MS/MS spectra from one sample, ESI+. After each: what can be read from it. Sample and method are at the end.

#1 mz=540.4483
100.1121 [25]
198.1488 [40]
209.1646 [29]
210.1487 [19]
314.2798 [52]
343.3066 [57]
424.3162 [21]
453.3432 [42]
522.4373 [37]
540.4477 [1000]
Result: C29H58N5O4+; most likely C29H57N5O4 as [M+H]+. No structure assigned. A better scan would help confirm this. Energy setting: 30.
Assigned peaks: 100.1121: C6H14N+; 198.1488: C11H20NO2+; 209.1646: C12H21N2O+; 210.1487: C12H20NO2+; 314.2798: C17H36N3O2+; 343.3066: C18H39N4O2+; 424.3162: C23H42N3O4+; 453.3432: C24H45N4O4+; 522.4373: C29H56N5O3+; 540.4477: C29H58N5O4+ (precursor)

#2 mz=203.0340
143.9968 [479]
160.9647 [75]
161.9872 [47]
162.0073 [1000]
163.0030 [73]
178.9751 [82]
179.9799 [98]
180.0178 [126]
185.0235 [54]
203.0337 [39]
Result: Reads as inorganic or metal-containing ion. A better scan would help confirm this. Energy setting: 10.

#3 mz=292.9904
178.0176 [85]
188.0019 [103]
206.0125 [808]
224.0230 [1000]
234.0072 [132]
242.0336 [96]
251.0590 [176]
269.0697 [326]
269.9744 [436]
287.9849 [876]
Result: Reads as metal adduct ion. Energy setting: 20.

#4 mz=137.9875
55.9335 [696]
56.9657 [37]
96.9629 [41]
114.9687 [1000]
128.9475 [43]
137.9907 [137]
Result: Reads as inorganic or metal-containing ion. Energy setting: 25.

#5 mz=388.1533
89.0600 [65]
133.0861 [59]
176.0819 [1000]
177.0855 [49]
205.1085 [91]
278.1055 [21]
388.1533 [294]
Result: [M+H]+ of C19H22ClN5O2; a weak lead is O=c1n(CCCN2CC[N+]([O-])(c3cccc(Cl)c3)CC2)nc2ccccn12 or something close to it. Energy setting: 25.
Assigned peaks: 176.0819: C9H10N3O+; 205.1085: C10H13N4O+; 388.1533: C19H23ClN5O2+ (precursor)
Chance of each structure for C19H22ClN5O2 [M+H]+: 0.12 O=c1n(CCCN2CC[N+]([O-])(c3cccc(Cl)c3)CC2)nc2ccccn12; 0.10 O=c1n(CCC[N+]2([O-])CCN(c3cccc(Cl)c3)CC2)nc2ccccn12; 0.78 not listed

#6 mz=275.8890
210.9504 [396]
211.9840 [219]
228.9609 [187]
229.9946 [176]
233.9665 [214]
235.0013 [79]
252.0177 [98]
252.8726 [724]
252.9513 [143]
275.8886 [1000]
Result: Reads as inorganic or metal-containing ion. Energy setting: 10.

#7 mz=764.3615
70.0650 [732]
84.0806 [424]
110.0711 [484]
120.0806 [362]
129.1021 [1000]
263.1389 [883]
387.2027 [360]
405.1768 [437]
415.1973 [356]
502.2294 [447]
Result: C38H50N7O10+; most likely C38H49N7O10 as [M+H]+. No structure assigned. A better scan would help confirm this. Energy setting: 30.
Assigned peaks: 70.0650: C4H8N+; 84.0806: C5H10N+; 110.0711: C5H8N3+; 120.0806: C8H10N+; 129.1021: C6H13N2O+; 263.1389: C14H19N2O3+; 387.2027: C20H27N4O4+; 405.1768: C19H25N4O6+; 502.2294: C24H32N5O7+

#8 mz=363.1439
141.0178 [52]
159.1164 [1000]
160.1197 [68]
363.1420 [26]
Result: Ion formula probably C19H23O7+. Energy setting: 20.
Assigned peaks: 141.0178: C6H5O4+; 159.1164: C12H15+; 363.1420: C19H23O7+ (precursor)

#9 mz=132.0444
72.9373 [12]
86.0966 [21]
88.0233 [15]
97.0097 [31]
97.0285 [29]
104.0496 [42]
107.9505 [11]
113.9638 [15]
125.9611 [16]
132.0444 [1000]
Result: Ion formula probably C8H6NO+. Energy setting: 20.

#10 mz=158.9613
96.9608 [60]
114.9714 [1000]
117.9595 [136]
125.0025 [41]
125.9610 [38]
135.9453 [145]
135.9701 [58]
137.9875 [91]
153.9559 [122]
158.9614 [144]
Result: Reads as inorganic or metal-containing ion. Energy setting: 10.

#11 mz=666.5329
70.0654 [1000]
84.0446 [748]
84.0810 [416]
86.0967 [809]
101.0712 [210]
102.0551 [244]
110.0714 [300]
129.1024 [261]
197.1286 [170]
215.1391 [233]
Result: Ion formula probably C39H72NO7+. The call may need more than this one scan. Energy setting: 50.

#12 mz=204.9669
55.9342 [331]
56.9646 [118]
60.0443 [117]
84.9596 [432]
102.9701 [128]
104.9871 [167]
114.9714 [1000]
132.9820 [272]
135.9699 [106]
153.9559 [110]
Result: Reads as inorganic or metal-containing ion. Energy setting: 30.

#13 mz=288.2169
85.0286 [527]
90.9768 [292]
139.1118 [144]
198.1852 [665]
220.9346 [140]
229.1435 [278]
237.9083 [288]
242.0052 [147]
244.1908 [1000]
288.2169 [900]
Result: Ion formula probably C15H30NO4+. Energy setting: 20.
Assigned peaks: 85.0286: C4H5O2+; 139.1118: C9H15O+; 198.1852: C12H24NO+; 229.1435: C12H21O4+; 244.1908: C13H26NO3+; 288.2169: C15H30NO4+ (precursor)

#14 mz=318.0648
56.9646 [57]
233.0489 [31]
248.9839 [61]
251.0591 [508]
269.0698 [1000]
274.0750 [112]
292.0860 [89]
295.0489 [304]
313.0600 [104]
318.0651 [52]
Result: Reads as metal adduct ion. Energy setting: 25.

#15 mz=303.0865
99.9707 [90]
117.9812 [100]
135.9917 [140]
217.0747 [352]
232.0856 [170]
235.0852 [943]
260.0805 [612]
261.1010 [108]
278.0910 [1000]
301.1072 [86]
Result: Reads as calcium adduct ion (CaC10H19N2O6+). Energy setting: 20.

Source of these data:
Species named by the depositors: Homo sapiens
Project: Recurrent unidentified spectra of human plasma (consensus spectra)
